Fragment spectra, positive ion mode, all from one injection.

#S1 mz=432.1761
strong (>30%): 136.076 [C8H10NO+] 182.081 [C9H12NO3+] 223.108 [C11H15N2O3+] 251.102 [C12H15N2O4+] 269.113 [C12H17N2O5+]
medium (5-30%): 70.065 [C4H8N+] 72.081 [C4H10N+] 86.096 [C5H12N+] 165.054 [C9H9O3+] 178.086 [C10H12NO2+] 200.139 [C9H18N3O2+] 217.118 [C9H17N2O4+] 218.121
weak (<5%): 60.045 [C2H6NO+] 71.068 110.071 187.144 188.147 189.087 217.083 228.134 233.092 [C12H13N2O3+]
Call: [M+H]+ of C21H25N3O7; a weak lead is Tyr-Ser-Tyr, NC(Cc1ccc(O)cc1)C(=O)NC(CO)C(=O)NC(Cc1ccc(O)cc1)C(=O)O or something close to it. Class: Polypeptides. Elutes at 500 s.
Structure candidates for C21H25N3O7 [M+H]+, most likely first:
Tyr-Ser-Tyr, NC(Cc1ccc(O)cc1)C(=O)NC(CO)C(=O)NC(Cc1ccc(O)cc1)C(=O)O, p=0.60
Ser-Tyr-Tyr, NC(CO)C(=O)NC(Cc1ccc(O)cc1)C(=O)NC(Cc1ccc(O)cc1)C(=O)O, p=0.04
none of these, p=0.36

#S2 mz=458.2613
strong (>30%): 70.065 [C4H8N+] 183.149 [C10H19N2O+] 211.144 [C11H19N2O2+] 256.129 [C11H18N3O4+] 300.192 [C14H26N3O4+] 341.218 [C16H29N4O4+]
medium (5-30%): 84.081 [C5H10N+] 86.096 [C5H12N+] 129.102 [C6H13N2O+] 155.081 [C7H11N2O2+] 203.139 [C9H19N2O3+] 213.123 [C10H17N2O3+] 245.113 [C10H17N2O5+] 246.117 268.165 [C13H22N3O3+] 357.215 369.214 [C17H29N4O5+ (C3H7NO2 lost)] 458.256 [precursor]
weak (<5%): 159.076 [C6H11N2O3+] 238.119 240.170 [C12H22N3O2+] 310.176 [C15H24N3O4+]
Call: Best ion formula, uncertain: C20H36N5O7+. Elutes at 504 s.

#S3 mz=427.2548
strong (>30%): 70.065 [C4H8N+] 183.149 [C10H19N2O+] 211.144 [C11H19N2O2+] 213.123 [C10H17N2O3+] 314.170 [C14H24N3O5+] 373.142
medium (5-30%): 86.096 [C5H12N+] 187.144 [C9H19N2O2+] 210.110 217.118 [C9H17N2O4+] 327.136 427.255 [precursor]
weak (<5%): 72.081 [C4H10N+] 98.060 [C5H8NO+] 110.072 116.071 [C5H10NO2+] 126.055 [C6H8NO2+] 209.103 [C9H13N4O2+] 213.103 [C13H13N2O+] 253.119 355.130 409.164
Call: Likely formula C20H34N4O6 ([M+H]+, ion C20H35N4O6+). Elutes at 499 s.

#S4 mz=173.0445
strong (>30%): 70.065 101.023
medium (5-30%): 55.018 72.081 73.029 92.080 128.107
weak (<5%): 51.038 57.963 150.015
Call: Small ions: 101.023 C4H5O3+, 73.029 C3H5O2+, 55.018 C3H3O+. No formula scored well. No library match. Elutes at 501 s.

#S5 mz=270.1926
strong (>30%): 157.108 [C6H13N4O+] 242.197 [C11H24N5O+ (CO lost)] 270.192 [precursor]
medium (5-30%): 70.065 [C4H8N+] 72.081 [C4H10N+] 86.097 [C5H12N+] 112.087 [C5H10N3+] 143.118 [C7H15N2O+] 171.112 [C8H15N2O2+ (C4H9N3 lost)] 173.092 183.149 [C10H19N2O+ (C2H5N3O lost)] 211.144 [C11H19N2O2+ (CH5N3 lost)] 225.172 [C11H21N4O+ (CH3NO lost)]
weak (<5%): 60.056 84.081 123.079 130.051 140.081 189.854 242.223 253.167
Call: Best ion formula, uncertain: C12H24N5O2+. Class: Carboxylic acids and derivatives. Elutes at 506 s.

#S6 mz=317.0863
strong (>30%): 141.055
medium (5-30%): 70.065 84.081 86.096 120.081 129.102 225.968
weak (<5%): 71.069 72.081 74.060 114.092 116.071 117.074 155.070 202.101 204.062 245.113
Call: Mass differences fit C6H8O6 to 141.055. Small ions: 141.055 C7H9O3+, 120.081 C8H10N+, 86.096 C5H12N+, 84.081 C5H10N+, 70.065 C4H8N+. No formula scored well. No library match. Elutes at 501 s.

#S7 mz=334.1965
strong (>30%): 118.032 175.108 [C7H15N2O3+] 203.102 [C8H15N2O4+] 231.116
medium (5-30%): 70.065 [C4H8N+] 74.060 [C3H8NO+] 86.096 [C5H12N+] 130.086 [C6H12NO2+] 132.102 [C6H14NO2+] 157.097 [C7H13N2O2+] 185.092 [C8H13N2O3+] 221.084 233.149 [C10H21N2O4+] 259.111 272.160 [C12H22N3O4+ (C2H6O2 lost)]
weak (<5%): 84.045 112.076 159.076 [C6H11N2O3+] 187.144 215.139 220.081 316.185
Call: Best ion formula, uncertain: C14H28N3O6+. Elutes at 497 s.
Structure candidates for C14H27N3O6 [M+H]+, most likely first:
Thr-Thr-Ile, CCC(C)C(NC(=O)C(NC(=O)C(N)C(C)O)C(C)O)C(=O)O, p=0.14
Thr-Thr-Leu, CC(C)CC(NC(=O)C(NC(=O)C(N)C(C)O)C(C)O)C(=O)O, p=0.09
Ile-Thr-Thr, CCC(C)C(N)C(=O)NC(C(=O)NC(C(=O)O)C(C)O)C(C)O, p=0.06
none of these, p=0.71

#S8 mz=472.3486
strong (>30%): 86.096 [C5H12N+] 147.113 [C6H15N2O2+] 213.160 [C11H21N2O2+] 260.197 [C12H26N3O3+] 472.348 [precursor]
medium (5-30%): 70.065 [C4H8N+] 72.081 [C4H10N+] 129.102 [C6H13N2O+] 130.086 [C6H12NO2+] 169.133 [C9H17N2O+] 185.165 [C10H21N2O+] 197.128 [C10H17N2O2+] 242.186 [C12H24N3O2+] 245.113 [C10H17N2O5+] 272.160 [C12H22N3O4+] 359.264 [C17H35N4O4+]
weak (<5%): 84.081 [C5H10N+] 173.128 260.225 282.089 286.174 326.242
Call: Likely formula C23H45N5O5 ([M+H]+, ion C23H46N5O5+). Class: Polypeptides. Elutes at 499 s.

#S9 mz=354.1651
strong (>30%): 120.081 [C8H10N+] 161.092 [C6H13N2O3+] 166.086 [C9H12NO2+] 189.087 [C7H13N2O4+] 253.118 [C12H17N2O4+]
medium (5-30%): 70.065 [C4H8N+] 74.060 [C3H8NO+] 84.044 [C4H6NO+] 86.096 [C5H12N+] 98.060 [C5H8NO+] 116.071 [C5H10NO2+] 143.082 [C6H11N2O2+] 145.061 [C5H9N2O3+] 171.077 [C7H11N2O3+] 207.113 [C11H15N2O2+] 235.108 [C12H15N2O3+] 292.129 [C14H18N3O4+ (C2H6O2 lost)]
weak (<5%): 60.045 [C2H6NO+] 136.076 [C8H10NO+] 196.097 336.155 [C16H22N3O5+ (H2O lost)] 354.166 [precursor]
Call: [M+H]+ of C16H23N3O6; a weak lead is Thr-Ser-Phe, CC(O)C(N)C(=O)NC(CO)C(=O)NC(Cc1ccccc1)C(=O)O or something close to it. Elutes at 507 s.
Structure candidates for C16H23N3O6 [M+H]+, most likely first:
Thr-Ser-Phe, CC(O)C(N)C(=O)NC(CO)C(=O)NC(Cc1ccccc1)C(=O)O, p=0.51
none of these, p=0.49

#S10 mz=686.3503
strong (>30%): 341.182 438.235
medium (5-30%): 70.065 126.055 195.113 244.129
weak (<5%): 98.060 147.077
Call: Small ions: 126.055 C6H8NO2+, 70.065 C4H8N+. No formula scored well. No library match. Elutes at 500 s.

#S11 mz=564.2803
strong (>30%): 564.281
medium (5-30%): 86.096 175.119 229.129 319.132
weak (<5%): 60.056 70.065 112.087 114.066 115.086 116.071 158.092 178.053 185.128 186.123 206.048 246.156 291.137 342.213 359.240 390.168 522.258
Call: Small ions: 158.092 C6H12N3O2+, 116.071 C5H10NO2+, 114.066 C4H8N3O+, 112.087 C5H10N3+, 86.096 C5H12N+, 70.065 C4H8N+. Candidate ion formulas, none certain: C30H38N5O6+ (100% of fragment height). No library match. Elutes at 497 s.

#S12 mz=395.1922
strong (>30%): 120.081 [C8H10N+] 166.086 [C9H12NO2+] 184.108 [C8H14N3O2+] 212.103 [C9H14N3O3+] 377.182 [C18H25N4O5+ (H2O lost)]
medium (5-30%): 74.060 [C3H8NO+] 83.060 [C4H7N2+] 84.044 [C4H6NO+] 101.071 [C4H9N2O+] 140.071 [C7H10NO2+] 185.092 [C8H13N2O3+] 202.119 [C8H16N3O3+] 213.087 [C9H13N2O4+] 230.113 [C9H16N3O4+] 267.134 [C13H19N2O4+] 359.171 [C18H23N4O4+ (2 H2O lost)] 360.155 [C18H22N3O5+ (H2O + NH3 lost)]
weak (<5%): 129.066 [C5H9N2O2+] 167.082 [C8H11N2O2+] 194.092 [C9H12N3O2+] 195.077 378.166
Call: [M+H]+ of C18H26N4O6; probably Gln-Thr-Phe, CC(O)C(NC(=O)C(N)CCC(N)=O)C(=O)NC(Cc1ccccc1)C(=O)O or a near isomer. Elutes at 505 s.
Structure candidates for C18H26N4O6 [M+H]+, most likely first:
Gln-Thr-Phe, CC(O)C(NC(=O)C(N)CCC(N)=O)C(=O)NC(Cc1ccccc1)C(=O)O, p=0.73
none of these, p=0.27

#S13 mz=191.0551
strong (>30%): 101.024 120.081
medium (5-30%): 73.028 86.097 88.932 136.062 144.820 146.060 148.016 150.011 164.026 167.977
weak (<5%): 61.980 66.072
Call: Small ions: 120.081 C8H10N+, 101.024 C4H5O3+, 73.028 C3H5O2+. No formula scored well. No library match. Elutes at 502 s.

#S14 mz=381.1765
strong (>30%): 70.065 [C4H8N+] 74.060 [C3H8NO+] 120.081 [C8H10N+] 143.082 [C6H11N2O2+] 166.086 [C9H12NO2+] 171.076 [C7H11N2O3+] 177.102 [C10H13N2O+] 188.103 [C7H14N3O3+] 216.098 [C8H14N3O4+] 318.144 [C16H20N3O4+ (CH5NO2 lost)] 363.166 [C17H23N4O5+ (H2O lost)]
medium (5-30%): 56.050 [C3H6N+] 72.081 [C4H10N+] 86.096 [C5H12N+] 87.055 [C3H7N2O+] 129.066 [C5H9N2O2+] 177.087 [C6H13N2O4+] 220.152 249.123 [C13H17N2O3+] 267.133 [C13H19N2O4+] 277.119 [C14H17N2O4+] 345.144
Call: [M+H]+ of C17H24N4O6; probably Asn-Thr-Phe, CC(O)C(NC(=O)C(N)CC(N)=O)C(=O)NC(Cc1ccccc1)C(=O)O or a near isomer. Class: Polypeptides. Elutes at 505 s.
Structure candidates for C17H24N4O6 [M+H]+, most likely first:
Asn-Thr-Phe, CC(O)C(NC(=O)C(N)CC(N)=O)C(=O)NC(Cc1ccccc1)C(=O)O, p=0.70
none of these, p=0.30

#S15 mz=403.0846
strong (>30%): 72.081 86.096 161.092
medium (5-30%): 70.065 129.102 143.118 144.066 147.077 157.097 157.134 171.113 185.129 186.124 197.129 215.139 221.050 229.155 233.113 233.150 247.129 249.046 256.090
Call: Small ions: 171.113 C8H15N2O2+, 161.092 C6H13N2O3+, 157.134 C8H17N2O+, 157.097 C7H13N2O2+, 147.077 C5H11N2O3+, 144.066 C6H10NO3+, 143.118 C7H15N2O+, 129.102 C6H13N2O+, 86.096 C5H12N+, 72.081 C4H10N+, 70.065 C4H8N+. No formula scored well. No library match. Elutes at 502 s.

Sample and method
Organism or sample type: Homo sapiens
Run details: material: vaginal fluid; method: LC-MS/MS positive, data-dependent MS2 setting IE1
Title: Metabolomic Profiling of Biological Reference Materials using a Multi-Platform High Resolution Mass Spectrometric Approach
Tags: Metabolomics, Biofluid
MassIVE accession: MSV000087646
